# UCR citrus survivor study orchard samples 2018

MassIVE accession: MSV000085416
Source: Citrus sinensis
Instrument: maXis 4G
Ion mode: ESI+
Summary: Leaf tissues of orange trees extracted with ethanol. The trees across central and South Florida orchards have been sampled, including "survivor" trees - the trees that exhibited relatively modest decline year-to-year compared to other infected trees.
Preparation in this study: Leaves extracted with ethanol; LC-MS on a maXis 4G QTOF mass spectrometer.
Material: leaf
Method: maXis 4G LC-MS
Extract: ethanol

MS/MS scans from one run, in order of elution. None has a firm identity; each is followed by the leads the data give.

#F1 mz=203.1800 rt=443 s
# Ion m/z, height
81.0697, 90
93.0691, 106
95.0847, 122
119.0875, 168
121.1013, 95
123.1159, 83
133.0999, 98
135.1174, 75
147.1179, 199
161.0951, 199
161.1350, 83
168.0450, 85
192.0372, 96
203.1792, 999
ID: Ion formula C15H23+; adduct and structure open.

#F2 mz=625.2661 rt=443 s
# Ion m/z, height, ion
303.1934, 136, C17H25N3O2+•
421.2022, 51, 
449.1927, 61, C25H27N3O5+•
450.2014, 54, C25H28N3O5+
451.2131, 49, 
463.2138, 55, 
477.1896, 50, 
551.2303, 44, C32H31N4O5+ loss of C3H6O2
565.2450, 74, C33H33N4O5+ loss of C2H4O2
566.2463, 57, 
607.2597, 61, 
610.2394, 123, C34H34N4O7+•
611.2518, 61, C34H35N4O7+ loss of CH2
625.2664, 999, precursor
ID: Tentative composition C35H37N4O7+.

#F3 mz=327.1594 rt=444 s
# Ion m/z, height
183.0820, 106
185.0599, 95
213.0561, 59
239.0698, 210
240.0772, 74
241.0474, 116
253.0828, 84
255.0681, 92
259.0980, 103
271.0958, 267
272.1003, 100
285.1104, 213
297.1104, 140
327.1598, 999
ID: Ion formula C20H23O4+; adduct and structure open. This scan alone may not settle the call.

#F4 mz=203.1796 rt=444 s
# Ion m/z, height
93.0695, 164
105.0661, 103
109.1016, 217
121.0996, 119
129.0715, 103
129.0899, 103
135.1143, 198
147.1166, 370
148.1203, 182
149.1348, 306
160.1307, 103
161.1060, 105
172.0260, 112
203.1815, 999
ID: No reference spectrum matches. No confident formula. Neutral losses: C4H8 to 147.1166. Small ions: 147.1166 C11H15+, 109.1016 C8H13+, 93.0695 C7H9+.

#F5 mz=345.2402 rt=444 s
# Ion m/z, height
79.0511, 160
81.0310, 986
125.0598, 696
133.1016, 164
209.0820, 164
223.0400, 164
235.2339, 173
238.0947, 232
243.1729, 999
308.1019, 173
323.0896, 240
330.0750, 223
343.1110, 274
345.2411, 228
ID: Tentative composition C20H34NaO3+.

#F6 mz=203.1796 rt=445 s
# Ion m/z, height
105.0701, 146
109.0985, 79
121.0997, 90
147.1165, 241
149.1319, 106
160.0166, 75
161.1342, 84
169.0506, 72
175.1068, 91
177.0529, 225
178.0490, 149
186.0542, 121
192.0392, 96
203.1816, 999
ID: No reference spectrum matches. No confident formula. Neutral losses: C4H8 to 147.1165. Small ions: 149.1319 C11H17+, 147.1165 C11H15+, 105.0701 C8H9+.

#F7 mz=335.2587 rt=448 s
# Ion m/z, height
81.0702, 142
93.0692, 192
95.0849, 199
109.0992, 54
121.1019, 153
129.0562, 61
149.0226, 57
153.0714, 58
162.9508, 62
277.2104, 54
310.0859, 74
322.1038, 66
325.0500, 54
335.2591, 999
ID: Tentative composition C21H35O3+.

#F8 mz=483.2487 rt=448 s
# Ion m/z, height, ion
89.0593, 41, C4H9O2+
93.0692, 43, C7H9+
110.1002, 36, 
137.0615, 51, 
148.9975, 438, C2H7NaO4P+
229.0862, 47, C14H13O3+
243.1046, 41, 
251.0660, 83, C7H17NaO6P+
252.0714, 150, 
259.0986, 118, 
335.2599, 163, 
358.2476, 43, 
449.7935, 41, 
483.2499, 999, precursor
ID: Tentatively CCC=CCC=CCC=CCCCCCCCC(=O)OCC(O)COP(=O)(O)OCC or a related isomer (C23H41O7P, [M+Na]+). Class: Glycerophospholipids. This scan alone may not settle the call.
Chance of each structure for C23H41O7P [M+Na]+: CCC=CCC=CCC=CCCCCCCCC(=O)OCC(O)COP(=O)(O)OCC: 0.39 | none of these: 0.61

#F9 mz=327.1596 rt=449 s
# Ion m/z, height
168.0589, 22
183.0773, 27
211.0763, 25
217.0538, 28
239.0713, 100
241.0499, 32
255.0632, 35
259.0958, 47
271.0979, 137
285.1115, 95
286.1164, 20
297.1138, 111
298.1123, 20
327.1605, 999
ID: Ion formula C20H23O4+; adduct and structure open. This scan alone may not settle the call.

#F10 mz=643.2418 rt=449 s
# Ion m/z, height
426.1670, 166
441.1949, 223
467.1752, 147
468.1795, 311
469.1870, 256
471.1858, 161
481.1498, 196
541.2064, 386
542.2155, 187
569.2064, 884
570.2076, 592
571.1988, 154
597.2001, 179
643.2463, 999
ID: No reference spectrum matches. No confident formula. Neutral losses: C2H6O to 597.2001.

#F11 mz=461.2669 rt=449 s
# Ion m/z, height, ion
76.0346, 23, 
79.0527, 37, 
81.0700, 89, C6H9+
117.0695, 48, C9H9+
183.0419, 74, C5H12O5P+
201.0523, 41, C5H14O6P+
217.1222, 24, 
261.2227, 38, 
329.1781, 27, 
335.2591, 999, C21H35O3+
336.2623, 205, 
445.2920, 36, 
459.2785, 26, 
459.3304, 268, 
ID: Tentatively CCC=CCC=CCC=CCCCCCCCC(=O)OCC(O)COP(=O)(O)OCC or a related isomer (C23H41O7P, [M+H]+). Class: Glycerophospholipids. This scan alone may not settle the call.
Chance of each structure for C23H41O7P [M+H]+: CCC=CCC=CCC=CCCCCCCCC(=O)OCC(O)COP(=O)(O)OCC: 0.50 | none of these: 0.50

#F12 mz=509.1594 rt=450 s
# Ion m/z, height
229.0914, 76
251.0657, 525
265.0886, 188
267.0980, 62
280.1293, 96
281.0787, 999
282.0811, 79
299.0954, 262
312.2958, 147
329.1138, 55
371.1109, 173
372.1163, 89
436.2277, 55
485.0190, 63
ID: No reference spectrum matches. Candidate ion formulas, none certain: C23H29N2O9S+ 0.22.

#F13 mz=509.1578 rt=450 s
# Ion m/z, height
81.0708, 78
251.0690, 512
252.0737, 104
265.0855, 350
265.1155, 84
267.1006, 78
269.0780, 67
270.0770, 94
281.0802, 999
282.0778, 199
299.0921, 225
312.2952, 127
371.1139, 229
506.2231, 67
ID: Likely metal adduct ion.

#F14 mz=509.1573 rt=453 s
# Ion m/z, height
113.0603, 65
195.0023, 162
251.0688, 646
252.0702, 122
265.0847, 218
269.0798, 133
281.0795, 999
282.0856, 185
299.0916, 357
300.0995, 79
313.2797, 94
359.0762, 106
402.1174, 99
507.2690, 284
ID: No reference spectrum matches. No confident formula. Small ions: 113.0603 C6H9O2+.

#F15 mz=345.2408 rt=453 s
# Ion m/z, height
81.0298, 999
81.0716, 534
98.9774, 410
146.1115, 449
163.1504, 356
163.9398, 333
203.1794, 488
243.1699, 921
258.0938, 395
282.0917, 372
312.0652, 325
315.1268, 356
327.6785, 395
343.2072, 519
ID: Tentative composition C22H33O3+. This scan alone may not settle the call.

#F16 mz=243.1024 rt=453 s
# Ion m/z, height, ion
115.0546, 78, C9H7+
131.0490, 209, C9H7O+
159.0437, 59, C10H7O2+ loss of C5H8O
173.0626, 88, 
175.0404, 127, 
185.0571, 37, 
187.0375, 106, 
189.0548, 605, C11H9O3+ loss of C4H6
201.0582, 124, 
211.0781, 47, 
212.0817, 37, 
213.0603, 54, 
229.0837, 40, 
243.1015, 999, precursor
ID: Ion formula C15H15O3+; adduct and structure open. This scan alone may not settle the call.
Chance of each structure for C15H16O4 [M+H-H2O]+: Auraptenol, C=C(C)C(O)Cc1c(OC)ccc2ccc(=O)oc12: 0.19 | Micromarin F, COc1ccc2ccc(=O)oc2c1CC=C(C)CO: 0.06 | none of these: 0.75

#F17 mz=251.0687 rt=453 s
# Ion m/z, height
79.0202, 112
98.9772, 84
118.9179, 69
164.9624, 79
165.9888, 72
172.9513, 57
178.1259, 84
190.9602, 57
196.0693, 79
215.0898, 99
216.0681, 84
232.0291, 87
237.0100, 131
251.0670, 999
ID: Ion formula C14H12NaO3+; adduct and structure open. This ion alone may not settle the call.

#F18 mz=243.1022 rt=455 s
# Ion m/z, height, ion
117.0700, 72, C9H9+
131.0502, 280, 
157.0664, 68, 
159.0467, 182, 
173.0592, 160, C11H9O2+ loss of C4H6O
175.0426, 216, 
177.0546, 80, C10H9O3+ loss of C5H6
187.0389, 240, C11H7O3+ loss of C4H8
189.0554, 999, C11H9O3+ loss of C4H6
190.0629, 86, 
201.0544, 174, C12H9O3+ loss of C3H6
210.0718, 97, 
212.0849, 62, 
243.1028, 929, precursor
ID: Ion formula C15H15O3+; adduct and structure open. This scan alone may not settle the call.
Chance of each structure for C15H16O4 [M+H-H2O]+: Auraptenol, C=C(C)C(O)Cc1c(OC)ccc2ccc(=O)oc12: 0.19 | Micromarin F, COc1ccc2ccc(=O)oc2c1CC=C(C)CO: 0.06 | none of these: 0.75

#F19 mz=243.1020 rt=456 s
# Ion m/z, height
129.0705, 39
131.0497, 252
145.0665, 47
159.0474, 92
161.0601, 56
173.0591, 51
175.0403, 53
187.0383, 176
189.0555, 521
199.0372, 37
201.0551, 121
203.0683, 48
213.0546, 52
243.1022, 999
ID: Ion formula C15H15O3+; adduct and structure open. This scan alone may not settle the call.

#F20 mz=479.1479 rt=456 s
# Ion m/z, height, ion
95.0858, 79, C7H11+
183.0429, 140, C12H7O2+
249.1037, 79, 
251.0673, 999, C14H12NaO3+
252.0722, 142, 
269.0807, 245, C16H13O4+
270.0845, 75, 
314.2780, 85, 
335.2522, 94, 
368.2672, 58, 
443.2516, 69, 
476.3318, 96, 
477.2224, 158, 
477.3262, 71, 
ID: Tentative composition C28H24NaO6+. This scan alone may not settle the call.

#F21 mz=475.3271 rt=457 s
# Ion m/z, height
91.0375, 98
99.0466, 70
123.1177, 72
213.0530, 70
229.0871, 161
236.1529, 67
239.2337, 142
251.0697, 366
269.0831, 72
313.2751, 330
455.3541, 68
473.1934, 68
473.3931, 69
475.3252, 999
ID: Tentative composition C25H47O8+.

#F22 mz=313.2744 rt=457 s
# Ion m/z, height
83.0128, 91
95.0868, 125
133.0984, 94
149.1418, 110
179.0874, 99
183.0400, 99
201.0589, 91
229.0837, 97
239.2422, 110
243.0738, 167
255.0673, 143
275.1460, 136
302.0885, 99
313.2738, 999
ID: Ion formula C19H37O3+; adduct and structure open. This ion alone may not settle the call.

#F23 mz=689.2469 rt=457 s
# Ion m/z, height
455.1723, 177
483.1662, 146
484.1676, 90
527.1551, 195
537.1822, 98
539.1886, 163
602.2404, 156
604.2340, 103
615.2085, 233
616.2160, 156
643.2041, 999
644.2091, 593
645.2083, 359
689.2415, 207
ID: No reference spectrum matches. Candidate ion formulas, none certain: C38H38N2NaO9+ 0.55. Top candidate: [M+Na]+ of C38H38N2O9. Assuming C38H38N2NaO9+: peaks explained: 645.2083 C37H34NaO9+, 643.2041 C36H32N2NaO8+, 615.2085 C35H32N2NaO7+, 604.2340 C37H34NO7+, 484.1676 C36H22NO+, 455.1723 C29H24N2NaO2+. Neutral losses: C2H6O to 643.2041.

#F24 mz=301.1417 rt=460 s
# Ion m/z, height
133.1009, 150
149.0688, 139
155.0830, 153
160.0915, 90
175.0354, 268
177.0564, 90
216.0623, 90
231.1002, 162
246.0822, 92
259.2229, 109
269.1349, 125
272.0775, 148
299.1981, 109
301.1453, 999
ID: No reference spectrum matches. No confident formula. Neutral losses: C6H10O4 to 155.0830. Small ions: 133.1009 C10H13+.

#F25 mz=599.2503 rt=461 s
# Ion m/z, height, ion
345.2422, 54, 
423.2235, 46, 
439.2131, 53, 
463.2171, 45, 
475.2114, 98, 
509.2524, 181, C31H33N4O3+ loss of C2H2O4
510.2402, 64, C31H32N3O4+ loss of C2H3NO3
527.2679, 101, 
528.2701, 61, 
537.2531, 198, 
538.2515, 84, 
553.2461, 57, C32H33N4O5+ loss of CH2O2
555.2597, 94, C32H35N4O5+ loss of CO2
599.2492, 999, precursor
ID: Tentative composition C33H35N4O7+. Class: Tetrapyrroles and derivatives.
Chance of each structure for C33H34N4O7 [M+H]+: C=CC1=C(C)C(=O)N=C1C=c1[nH]c(=CC2=C(CCC(=O)O)C3(C)OC4(C=C3N2)NC(=O)C(C=C)=C4C)c(CCC(=O)O)c1C: 0.10 | none of these: 0.90

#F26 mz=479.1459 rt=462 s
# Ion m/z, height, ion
129.1039, 41, 
165.0898, 68, 
177.0879, 76, C9H14NaO2+
251.0330, 40, 
251.0688, 999, 
252.0715, 142, 
269.0823, 211, 
270.0888, 47, 
295.2292, 43, 
331.0668, 41, 
339.1125, 46, 
435.1631, 44, 
444.3174, 38, 
477.2812, 44, 
ID: Ion formula C28H24NaO6+; adduct and structure open. This scan alone may not settle the call.

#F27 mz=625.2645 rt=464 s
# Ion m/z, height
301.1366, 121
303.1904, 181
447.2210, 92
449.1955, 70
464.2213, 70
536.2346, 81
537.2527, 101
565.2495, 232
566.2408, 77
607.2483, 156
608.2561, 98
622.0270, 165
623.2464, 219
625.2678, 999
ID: Tentative composition C35H37N4O7+. This scan alone may not settle the call.

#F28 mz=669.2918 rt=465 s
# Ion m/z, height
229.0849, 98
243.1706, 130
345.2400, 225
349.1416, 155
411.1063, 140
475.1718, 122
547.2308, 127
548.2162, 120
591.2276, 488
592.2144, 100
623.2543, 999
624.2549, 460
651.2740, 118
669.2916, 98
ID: Tentative composition C37H41N4O8+. This scan alone may not settle the call.

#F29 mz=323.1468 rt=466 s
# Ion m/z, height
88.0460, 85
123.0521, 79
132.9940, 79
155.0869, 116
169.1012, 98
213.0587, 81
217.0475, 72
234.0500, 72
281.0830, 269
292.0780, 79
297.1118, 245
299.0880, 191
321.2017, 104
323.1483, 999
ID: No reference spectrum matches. No confident formula. Small ions: 169.1012 C13H13+.
